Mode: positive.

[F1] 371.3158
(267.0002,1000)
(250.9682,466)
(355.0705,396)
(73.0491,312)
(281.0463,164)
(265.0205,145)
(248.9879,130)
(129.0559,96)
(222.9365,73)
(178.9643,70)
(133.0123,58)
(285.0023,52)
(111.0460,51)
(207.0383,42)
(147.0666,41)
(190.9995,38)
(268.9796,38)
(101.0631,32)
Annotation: Reads as siloxane background ion. Confidence 0.95. Elutes at 1778 s.

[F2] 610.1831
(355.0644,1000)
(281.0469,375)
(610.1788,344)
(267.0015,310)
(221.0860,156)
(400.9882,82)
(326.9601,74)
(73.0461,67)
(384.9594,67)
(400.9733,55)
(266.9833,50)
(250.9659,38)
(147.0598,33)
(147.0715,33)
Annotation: Reads as siloxane background ion. Confidence 0.95. Elutes at 1778 s.

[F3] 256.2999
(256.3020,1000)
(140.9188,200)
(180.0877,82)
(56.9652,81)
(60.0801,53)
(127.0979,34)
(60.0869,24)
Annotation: Tentative composition C17H38N+. Elutes at 1779 s.

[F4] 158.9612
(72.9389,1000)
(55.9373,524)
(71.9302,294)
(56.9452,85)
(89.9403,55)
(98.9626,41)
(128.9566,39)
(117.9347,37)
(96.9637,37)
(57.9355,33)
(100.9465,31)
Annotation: Reads as inorganic or metal-containing ion. Confidence 0.80. Elutes at 1780 s.

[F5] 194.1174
(135.0433,1000) C8H7O2+
(107.0488,545) C7H7O+
(77.0401,279)
(58.0682,115)
(79.0562,80)
(65.0381,63) C5H5+
(51.0263,40)
Annotation: The ion is C11H16NO2+. This scan alone may not settle the call. Confidence 0.98. Elutes at 1780 s.

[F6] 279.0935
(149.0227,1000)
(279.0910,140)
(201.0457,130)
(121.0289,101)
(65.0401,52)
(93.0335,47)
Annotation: The ion is C18H16OP+. Some main peaks are unassigned, so the spectrum may be mixed. Elutes at 1780 s.

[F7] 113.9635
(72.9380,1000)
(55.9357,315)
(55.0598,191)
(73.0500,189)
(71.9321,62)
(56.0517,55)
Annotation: Reads as inorganic or metal-containing ion. Confidence 0.80. Elutes at 1781 s.

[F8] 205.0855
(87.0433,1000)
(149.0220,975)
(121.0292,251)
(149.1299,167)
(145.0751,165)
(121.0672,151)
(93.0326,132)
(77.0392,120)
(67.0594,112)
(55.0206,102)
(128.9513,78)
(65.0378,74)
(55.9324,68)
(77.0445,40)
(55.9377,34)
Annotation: The ion is C12H13O3+. Elutes at 1781 s.

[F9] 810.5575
(793.5280,1000) C41H77O14+
(810.5646,276) precursor
(147.1013,175) C7H15O3+
(701.4740,148)
(291.2284,136)
(481.3419,113)
(367.2352,111)
(227.1286,104) C12H19O4+
(701.5103,68)
(165.0929,64)
(793.5815,61)
(73.0655,50) C4H9O+
(624.6927,43)
(295.1769,37)
Annotation: Ion C41H80NO14+, likely [M+NH4]+ of C41H76O14; structure open. Confidence 0.73. Elutes at 1806 s.

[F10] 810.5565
(793.5298,1000) C41H77O14+
(810.5576,187) precursor
(367.2338,145) C17H35O8+
(291.2323,141) C19H31O2+
(481.3654,82)
(701.4946,74)
(481.3340,54)
(147.1038,52)
(227.1270,35)
(283.1547,34)
Annotation: Ion C41H80NO14+, likely [M+NH4]+ of C41H76O14; structure open. Confidence 0.75. Elutes at 1812 s.

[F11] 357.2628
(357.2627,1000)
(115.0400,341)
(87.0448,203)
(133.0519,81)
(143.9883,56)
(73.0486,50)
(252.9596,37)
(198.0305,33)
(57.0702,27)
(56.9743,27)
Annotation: Ranked ion formulas (unconfirmed): C20H37O5+ 0.52. Top candidate: [M+H]+ of C20H36O5. If C20H37O5+: fragment formulas: 115.0400 C5H7O3+, 87.0448 C4H7O2+, 57.0702 C4H9+. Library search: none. Elutes at 1814 s.

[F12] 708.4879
(691.4632,1000) C36H67O12+
(708.4856,380) precursor
(149.0829,203)
(691.4157,188)
(101.0646,179)
(525.3766,163)
(453.3183,152)
(397.2970,142) C23H41O5+
(335.2678,131)
(327.1741,129) C24H23O+
(691.5067,125)
(221.1502,88)
(221.1347,71)
(691.4386,62)
(271.1525,39)
(75.0458,31)
Annotation: Tentative composition C36H70NO12+. This scan alone may not settle the call. Confidence 0.90. Elutes at 1824 s.

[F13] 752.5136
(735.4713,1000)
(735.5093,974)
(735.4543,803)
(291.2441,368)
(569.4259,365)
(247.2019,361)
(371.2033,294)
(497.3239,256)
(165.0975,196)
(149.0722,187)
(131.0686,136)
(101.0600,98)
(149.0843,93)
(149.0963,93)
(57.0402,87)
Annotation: Tentative composition C38H74NO13+. This scan alone may not settle the call. Elutes at 1825 s.

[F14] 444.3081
(399.2481,1000)
(299.1614,660) C12H28O6P+
(199.0729,394) C6H16O5P+
(101.0979,60)
(143.0091,58)
(57.0729,38)
(403.0826,37)
(83.0876,32)
Annotation: Ion C20H47NO7P+, likely [M+NH4]+ of C20H43O7P; structure open. This scan alone may not settle the call. Confidence 0.79. Elutes at 1837 s.

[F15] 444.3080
(399.2508,1000) C18H40O7P+
(299.1632,640) C12H28O6P+
(199.0729,485) C6H16O5P+
(101.0981,96)
(143.0085,70)
(57.0720,42)
Annotation: Ion C20H47NO7P+, likely [M+NH4]+ of C20H43O7P; structure open. Confidence 0.86. Elutes at 1839 s.

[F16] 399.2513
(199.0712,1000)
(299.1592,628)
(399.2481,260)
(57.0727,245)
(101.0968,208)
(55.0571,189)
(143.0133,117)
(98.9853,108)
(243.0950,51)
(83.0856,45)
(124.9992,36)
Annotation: The ion is C18H40O7P+. This scan alone may not settle the call. Elutes at 1839 s.

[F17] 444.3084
(399.2554,1000)
(299.1608,826) C12H28O6P+
(199.0732,587) C6H16O5P+
(101.0944,53)
(98.9743,42)
(143.0135,38)
(124.9971,35)
Annotation: Ion C20H47NO7P+, likely [M+NH4]+ of C20H43O7P; structure open. Confidence 0.82. Elutes at 1840 s.
Chance of each structure for C20H43O7P [M+NH4]+: 0.10 CCCCCCOCCOP(=O)(OCCOCCCC)OCCOCCCC (in silico); 0.90 other

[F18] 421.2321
(421.2313,1000) precursor
(321.1426,330) C12H27NaO6P+
(146.9818,129) C2H5NaO4P+
(221.0483,43)
(203.0472,42)
(221.0584,15)
Annotation: Tentatively Tri(butoxyethyl)phosphate, CCCCOCCOP(=O)(OCCOCCCC)OCCOCCCC (C18H39O7P, [M+Na]+). Class: Organic phosphoric acids and derivatives. Confidence 0.51. Elutes at 1841 s.
Chance of each structure for C18H39O7P [M+Na]+: 0.60 Tri(butoxyethyl)phosphate, CCCCOCCOP(=O)(OCCOCCCC)OCCOCCCC; 0.40 other

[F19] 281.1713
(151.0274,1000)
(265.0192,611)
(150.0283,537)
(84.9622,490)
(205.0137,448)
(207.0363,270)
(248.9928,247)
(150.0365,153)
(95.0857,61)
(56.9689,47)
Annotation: The ion is C14H26NaO4+. Another ion of the same compound would help confirm this. Some main peaks are unassigned, so the spectrum may be mixed. Elutes at 1846 s.

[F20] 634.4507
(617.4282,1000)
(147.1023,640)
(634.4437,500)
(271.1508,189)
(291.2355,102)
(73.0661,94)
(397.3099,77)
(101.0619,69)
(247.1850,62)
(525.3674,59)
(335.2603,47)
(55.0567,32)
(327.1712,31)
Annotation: Losses from the precursor: NH3 to 617.4282. By mass alone: 147.1023 C7H15O3+. Formula: undetermined. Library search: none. Elutes at 1851 s.

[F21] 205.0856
(149.0232,1000) C8H5O3+
(121.0301,267)
(65.0399,223)
(93.0324,214)
(87.0480,182)
(189.1111,74)
(93.0723,58)
(77.0382,53) C6H5+
(56.9662,41)
(55.0546,40)
(80.0294,36)
(160.9890,34)
(56.9710,31)
Annotation: The ion is C12H13O3+. Confidence 1.00. Elutes at 1856 s.
Chance of each structure for C12H14O4 [M+H-H2O]+: 0.21 Monobutyl phthalate, CCCCOC(=O)c1ccccc1C(=O)O; 0.79 other

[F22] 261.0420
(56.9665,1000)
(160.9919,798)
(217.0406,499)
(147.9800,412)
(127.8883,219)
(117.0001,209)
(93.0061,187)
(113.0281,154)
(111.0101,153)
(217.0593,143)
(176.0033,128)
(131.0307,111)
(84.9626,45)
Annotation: Probably not a sample metabolite as such: calcium adduct ion, CaC12H13O4+. This scan alone may not settle the call. Confidence 0.78. Elutes at 1856 s.

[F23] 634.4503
(147.1013,1000) C7H15O3+
(634.4568,947) precursor
(617.4285,825) C33H61O10+
(617.4082,603)
(397.2975,402) C23H41O5+
(271.1535,241) C14H23O5+
(73.0634,202)
(247.2093,197)
(165.0986,197)
(453.3390,133)
(435.3233,116)
(399.2242,111) C17H35O10+
(101.0618,105)
(327.1739,101) C24H23O+
(525.3986,96) C27H57O9+
(145.0840,84)
(209.1179,81) C12H17O3+
(335.2511,76)
Annotation: Ion C33H64NO10+, likely [M+NH4]+ of C33H60O10; structure open. This scan alone may not settle the call. Confidence 0.85. Elutes at 1856 s.

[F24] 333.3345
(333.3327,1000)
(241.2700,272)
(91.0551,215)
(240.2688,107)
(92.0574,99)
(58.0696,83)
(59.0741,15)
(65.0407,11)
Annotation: Tentative composition C23H42N+. What was isolated is the M+1 isotope of that ion. Elutes at 1864 s.

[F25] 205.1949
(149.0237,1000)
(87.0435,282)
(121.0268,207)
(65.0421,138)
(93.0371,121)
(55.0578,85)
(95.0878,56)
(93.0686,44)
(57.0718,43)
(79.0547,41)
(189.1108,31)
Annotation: Tentative composition C15H25+. This spectrum alone may not be enough to confirm it. Some main peaks are unassigned, so the spectrum may be mixed. Elutes at 1871 s.

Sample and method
Source given for the study: vinegar
Instrument: Agilent 5977B,  TripleTOF5600
Material: commercial vinegar
Dataset: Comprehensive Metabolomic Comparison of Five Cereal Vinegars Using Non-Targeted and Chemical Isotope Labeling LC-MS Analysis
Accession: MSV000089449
